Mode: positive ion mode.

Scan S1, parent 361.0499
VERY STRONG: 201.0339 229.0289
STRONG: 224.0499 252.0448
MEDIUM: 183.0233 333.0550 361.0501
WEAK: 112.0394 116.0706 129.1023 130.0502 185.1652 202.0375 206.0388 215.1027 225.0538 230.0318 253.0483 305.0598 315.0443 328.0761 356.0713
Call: Mass differences fit CO to 333.0550. Fragments with one fitting formula: 129.1023 C6H13N2O+, 112.0394 C5H6NO2+. Candidate ion formulas, none certain: C16H13N2O6S+ 0.33. Retention 37 s.

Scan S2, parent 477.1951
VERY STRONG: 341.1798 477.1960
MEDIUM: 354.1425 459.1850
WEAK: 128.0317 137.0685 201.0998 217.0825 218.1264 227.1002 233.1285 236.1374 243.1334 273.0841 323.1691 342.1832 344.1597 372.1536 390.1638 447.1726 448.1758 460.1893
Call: Mass differences fit H2O to 459.1850. Likely formula C20H30N4O8 ([M+Na]+, ion C20H30N4NaO8+). Likely class: Carboxylic acids and derivatives. This ion alone may not settle the call. Confidence 0.90. Retention 77 s.

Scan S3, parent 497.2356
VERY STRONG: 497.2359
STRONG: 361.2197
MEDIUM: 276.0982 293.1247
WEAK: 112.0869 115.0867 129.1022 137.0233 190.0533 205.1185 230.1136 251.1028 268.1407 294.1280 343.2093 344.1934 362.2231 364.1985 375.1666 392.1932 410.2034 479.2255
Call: Mass differences fit H2O to 479.2255. Fragments with one fitting formula: 115.0867 C5H11N2O+. Candidate ion formulas, none certain: C21H33N6O8+ 0.15. Retention 104 s.

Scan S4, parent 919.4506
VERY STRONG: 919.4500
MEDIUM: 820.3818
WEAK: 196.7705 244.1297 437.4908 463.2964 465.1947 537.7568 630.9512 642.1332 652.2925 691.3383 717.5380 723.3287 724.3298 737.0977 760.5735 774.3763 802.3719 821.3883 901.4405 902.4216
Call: Mass differences fit NH3 to 902.4216, H2O to 901.4405. Retention 131 s.

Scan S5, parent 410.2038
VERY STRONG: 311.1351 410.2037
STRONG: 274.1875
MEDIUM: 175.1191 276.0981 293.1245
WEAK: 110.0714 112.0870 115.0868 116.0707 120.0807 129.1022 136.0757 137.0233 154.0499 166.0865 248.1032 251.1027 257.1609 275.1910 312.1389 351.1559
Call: Unassigned. Retention 132 s.

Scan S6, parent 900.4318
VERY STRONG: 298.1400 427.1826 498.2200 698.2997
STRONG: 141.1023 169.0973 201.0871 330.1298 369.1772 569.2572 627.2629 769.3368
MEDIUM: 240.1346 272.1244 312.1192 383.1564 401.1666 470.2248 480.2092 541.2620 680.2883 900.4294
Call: Fragments with one fitting formula: 169.0973 C8H13N2O2+, 141.1023 C7H13N2O+. Retention 137 s.

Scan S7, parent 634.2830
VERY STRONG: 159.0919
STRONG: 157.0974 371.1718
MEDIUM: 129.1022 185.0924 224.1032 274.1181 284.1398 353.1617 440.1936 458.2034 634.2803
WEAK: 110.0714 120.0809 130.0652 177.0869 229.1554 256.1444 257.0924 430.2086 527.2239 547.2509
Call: Fragments with one fitting formula: 159.0919 C10H11N2+, 130.0652 C9H8N+, 120.0809 C8H10N+. Often a marker: 159.0919 (tryptophan immonium); isomers are possible. Retention 139 s.

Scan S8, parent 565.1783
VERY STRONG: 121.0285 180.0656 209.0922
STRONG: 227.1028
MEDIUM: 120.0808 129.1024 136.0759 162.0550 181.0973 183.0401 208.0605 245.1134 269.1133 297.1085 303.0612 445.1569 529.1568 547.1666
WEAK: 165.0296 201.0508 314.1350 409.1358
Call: Mass differences fit H2O to 547.1666, 2 H2O to 529.1568. Fragments with one fitting formula: 136.0759 C8H10NO+, 129.1024 C6H13N2O+, 120.0808 C8H10N+. Candidate ion formulas, none certain: C27H30N2NaO10+ 0.14. Retention 141 s.

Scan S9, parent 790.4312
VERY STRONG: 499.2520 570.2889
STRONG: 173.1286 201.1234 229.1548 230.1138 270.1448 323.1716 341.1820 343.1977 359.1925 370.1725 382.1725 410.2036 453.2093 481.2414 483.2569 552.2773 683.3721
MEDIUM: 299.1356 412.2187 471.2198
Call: Unknown. Retention 154 s.

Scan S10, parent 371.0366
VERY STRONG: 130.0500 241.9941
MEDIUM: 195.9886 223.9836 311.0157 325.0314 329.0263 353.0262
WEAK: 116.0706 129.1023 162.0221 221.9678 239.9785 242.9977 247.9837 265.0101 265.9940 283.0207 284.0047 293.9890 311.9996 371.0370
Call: Mass differences fit C2H2O to 329.0263, CH2O2 to 325.0314, C2H4O2 to 311.0157, C5H7NO3 to 241.9941. Fragments with one fitting formula: 130.0500 C5H8NO3+. Candidate ion formulas, none certain: C14H15N2O6S2+ 0.63; C10H13N4NaO8P+ 0.11. Top candidate: [M+H]+ of C14H14N2O6S2. Retention 158 s.

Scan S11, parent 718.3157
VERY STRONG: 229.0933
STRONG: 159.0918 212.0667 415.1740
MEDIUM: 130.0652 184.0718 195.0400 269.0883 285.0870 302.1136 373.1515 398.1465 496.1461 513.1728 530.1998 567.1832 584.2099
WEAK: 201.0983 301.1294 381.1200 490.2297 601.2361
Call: Fragments with one fitting formula: 159.0918 C10H11N2+, 130.0652 C9H8N+. Often a marker: 159.0918 (tryptophan immonium), 130.0652 (indole methylene); isomers are possible. Retention 160 s.

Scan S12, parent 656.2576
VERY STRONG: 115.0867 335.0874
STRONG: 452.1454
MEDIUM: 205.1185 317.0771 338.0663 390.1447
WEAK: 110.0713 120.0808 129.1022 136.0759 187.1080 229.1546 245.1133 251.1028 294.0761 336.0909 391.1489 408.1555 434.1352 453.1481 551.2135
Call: Fragments with one fitting formula: 115.0867 C5H11N2O+. Candidate ion formulas, none certain: C34H39N3NaO9+ 0.09. Retention 167 s.

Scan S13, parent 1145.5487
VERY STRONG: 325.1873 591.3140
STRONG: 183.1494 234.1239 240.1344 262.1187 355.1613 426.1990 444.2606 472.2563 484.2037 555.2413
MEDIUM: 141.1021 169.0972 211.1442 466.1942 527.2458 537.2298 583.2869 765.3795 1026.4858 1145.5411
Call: Likely formula C27H39N5O8 ([2M+Na]+, ion C54H78N10NaO16+). Likely class: Polypeptides. This ion alone may not settle the call. Confidence 0.84. Retention 182 s.

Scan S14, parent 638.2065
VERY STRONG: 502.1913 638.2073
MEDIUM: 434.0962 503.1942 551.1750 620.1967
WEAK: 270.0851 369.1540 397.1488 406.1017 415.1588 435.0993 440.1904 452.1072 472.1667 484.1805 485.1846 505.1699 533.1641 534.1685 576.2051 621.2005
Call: Mass differences fit H2O to 620.1967. Best ion formula, uncertain: C28H33N5NaO11+. This ion alone may not settle the call. Confidence 0.83. Retention 187 s.

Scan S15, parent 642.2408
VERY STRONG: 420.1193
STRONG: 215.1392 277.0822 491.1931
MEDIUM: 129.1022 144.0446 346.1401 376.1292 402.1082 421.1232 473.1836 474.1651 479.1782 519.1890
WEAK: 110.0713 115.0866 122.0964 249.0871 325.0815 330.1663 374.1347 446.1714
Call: Fragments with one fitting formula: 122.0964 C8H12N+, 115.0866 C5H11N2O+. Retention 188 s.

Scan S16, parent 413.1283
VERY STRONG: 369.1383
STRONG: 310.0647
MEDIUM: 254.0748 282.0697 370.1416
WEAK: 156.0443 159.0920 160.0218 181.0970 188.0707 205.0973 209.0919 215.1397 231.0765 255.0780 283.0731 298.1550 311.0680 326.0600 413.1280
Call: Mass differences fit CO2 to 369.1383. Candidate ion formulas, none certain: C20H21N4O4S+ 0.50. Retention 190 s.

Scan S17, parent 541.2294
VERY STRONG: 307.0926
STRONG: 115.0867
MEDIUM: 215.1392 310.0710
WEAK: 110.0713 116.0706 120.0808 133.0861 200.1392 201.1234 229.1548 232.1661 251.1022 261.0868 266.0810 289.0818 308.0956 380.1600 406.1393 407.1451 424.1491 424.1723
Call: Best ion formula, uncertain: C27H33N4O8+. Confidence 0.58. Retention 199 s.

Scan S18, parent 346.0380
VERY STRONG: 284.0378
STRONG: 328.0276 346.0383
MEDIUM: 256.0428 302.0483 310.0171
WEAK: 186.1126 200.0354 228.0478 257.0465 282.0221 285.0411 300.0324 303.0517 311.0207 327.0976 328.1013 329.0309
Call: Mass differences fit H2O to 328.0276, 2 H2O to 310.0171, CO2 to 302.0483. Best ion formula, uncertain: C16H12NO6S+. Confidence 0.81. Retention 203 s.

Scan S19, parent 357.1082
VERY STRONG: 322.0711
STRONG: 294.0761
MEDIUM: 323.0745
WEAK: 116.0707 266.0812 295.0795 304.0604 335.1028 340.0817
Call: Mass differences fit H2O + NH3 to 322.0711. Likely formula C18H13NO6 ([M+NH4]+, ion C18H17N2O6+). Confidence 0.73. Retention 206 s.

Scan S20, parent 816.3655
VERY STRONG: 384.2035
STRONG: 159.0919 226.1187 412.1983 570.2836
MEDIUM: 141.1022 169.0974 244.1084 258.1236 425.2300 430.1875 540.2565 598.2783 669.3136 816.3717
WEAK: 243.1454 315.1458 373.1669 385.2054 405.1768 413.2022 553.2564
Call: Fragments with one fitting formula: 159.0919 C10H11N2+. Often a marker: 159.0919 (tryptophan immonium); isomers are possible. Retention 206 s.

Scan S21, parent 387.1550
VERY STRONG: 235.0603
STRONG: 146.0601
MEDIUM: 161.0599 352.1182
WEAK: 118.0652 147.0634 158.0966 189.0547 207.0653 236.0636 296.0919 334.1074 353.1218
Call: Mass differences fit H2O + NH3 to 352.1182. Best ion formula, uncertain: C20H23N2O6+. Confidence 0.64. Retention 210 s.

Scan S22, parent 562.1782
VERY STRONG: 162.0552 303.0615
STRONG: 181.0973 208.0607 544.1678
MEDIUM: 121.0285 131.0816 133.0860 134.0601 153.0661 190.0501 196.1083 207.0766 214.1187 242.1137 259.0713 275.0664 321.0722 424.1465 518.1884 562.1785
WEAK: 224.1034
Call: Mass differences fit H2O to 544.1678, CO2 to 518.1884. Fragments with one fitting formula: 153.0661 C7H9N2O2+, 133.0860 C6H13O3+, 131.0816 C5H11N2O2+. Often a marker: 133.0860 (polyethylene glycol unit); isomers are possible. Candidate ion formulas, none certain: C22H33N3O12P+ 0.25; C27H29N3NaO9+ 0.09. Retention 211 s.

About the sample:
Species: Streptomyces sp.
Mass spectrometer: Q Exactive
Study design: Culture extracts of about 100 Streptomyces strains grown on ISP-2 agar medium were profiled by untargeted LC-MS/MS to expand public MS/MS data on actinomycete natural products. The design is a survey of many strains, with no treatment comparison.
Sample: material: culture extract; method: C18 reversed phase, positive mode DDA, Q Exactive; time: 14 days; medium: ISP-2 agar; extract: methanol
Title: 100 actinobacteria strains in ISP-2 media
